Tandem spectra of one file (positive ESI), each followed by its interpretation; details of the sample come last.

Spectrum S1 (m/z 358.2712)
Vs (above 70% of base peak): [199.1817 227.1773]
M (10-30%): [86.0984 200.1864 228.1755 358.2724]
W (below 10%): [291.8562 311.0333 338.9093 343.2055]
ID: Ion formula probably C18H36N3O4+. The call may need more than this one scan. Retention 3.1 min.
Peak assignments: 358.2724 = C18H36N3O4+ precursor; 228.1755 = C16H22N+; 199.1817 = C11H23N2O+; 86.0984 = C5H12N+

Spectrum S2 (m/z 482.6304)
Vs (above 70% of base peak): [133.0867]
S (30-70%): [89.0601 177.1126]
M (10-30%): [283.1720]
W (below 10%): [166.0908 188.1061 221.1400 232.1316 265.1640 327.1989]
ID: Low-mass fragments fit 89.0601 C4H9O2+. Possible markers: 89.0601 (polyethylene glycol unit). Retention 3.8 min.

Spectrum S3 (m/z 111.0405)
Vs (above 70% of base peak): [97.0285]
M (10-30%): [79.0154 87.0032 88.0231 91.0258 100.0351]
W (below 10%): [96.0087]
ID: Precursor loses CH4O to 79.0154. Retention 4.0 min.

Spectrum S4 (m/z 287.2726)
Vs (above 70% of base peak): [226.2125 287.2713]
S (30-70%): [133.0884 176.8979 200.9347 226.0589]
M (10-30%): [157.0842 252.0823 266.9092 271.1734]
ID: Ion formula probably C16H35N2O2+. A better scan would help confirm this. Some main peaks are unassigned, so the spectrum may be mixed. Retention 4.5 min.

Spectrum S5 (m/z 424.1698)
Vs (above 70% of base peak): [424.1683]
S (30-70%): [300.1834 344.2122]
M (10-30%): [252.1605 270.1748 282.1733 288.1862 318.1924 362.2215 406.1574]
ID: Precursor loses H2O to 406.1574, SO3 to 344.2122. Retention 5.0 min.

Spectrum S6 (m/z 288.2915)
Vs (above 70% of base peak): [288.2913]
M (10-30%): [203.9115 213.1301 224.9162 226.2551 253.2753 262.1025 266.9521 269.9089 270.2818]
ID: Ion formula probably C17H38NO2+. Some main peaks are unassigned, so the spectrum may be mixed. Retention 5.4 min.

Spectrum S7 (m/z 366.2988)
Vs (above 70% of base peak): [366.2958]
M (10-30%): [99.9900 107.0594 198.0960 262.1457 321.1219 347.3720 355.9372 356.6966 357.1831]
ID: The ion is C20H41NNaO3+. Another ion of the same compound would help confirm this. Retention 5.4 min.

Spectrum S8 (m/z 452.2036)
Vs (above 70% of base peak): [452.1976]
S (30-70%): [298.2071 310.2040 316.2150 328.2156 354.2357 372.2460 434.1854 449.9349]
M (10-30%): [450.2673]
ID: Precursor loses SO3 to 372.2460. Retention 5.7 min.

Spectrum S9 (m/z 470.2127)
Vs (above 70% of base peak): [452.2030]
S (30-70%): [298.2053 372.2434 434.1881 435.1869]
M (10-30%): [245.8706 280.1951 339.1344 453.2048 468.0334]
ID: Precursor loses H2O to 452.2030, 2 H2O to 434.1881. Retention 5.7 min.

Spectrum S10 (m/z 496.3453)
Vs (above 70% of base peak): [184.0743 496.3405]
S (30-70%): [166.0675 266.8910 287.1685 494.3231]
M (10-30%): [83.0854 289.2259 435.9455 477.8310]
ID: Ion formula probably C24H51NO7P+. A better scan would help confirm this. Some main peaks are unassigned, so the spectrum may be mixed. Retention 5.9 min.

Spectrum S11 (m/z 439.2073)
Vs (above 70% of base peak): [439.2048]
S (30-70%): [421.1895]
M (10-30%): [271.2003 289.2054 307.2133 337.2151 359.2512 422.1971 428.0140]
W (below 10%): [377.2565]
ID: Precursor loses SO3 to 359.2512. Retention 6.9 min.

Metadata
Organism: Homo sapiens
Acquired on: maXis
Preparation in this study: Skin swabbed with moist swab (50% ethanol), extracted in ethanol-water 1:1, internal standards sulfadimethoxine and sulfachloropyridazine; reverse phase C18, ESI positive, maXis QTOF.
Sample: extract: ethanol-water 1:1; material: facial skin swab; method: C18 reverse phase, ESI positive, maXis; clinical group: healthy
Project: Shiseido skin samples
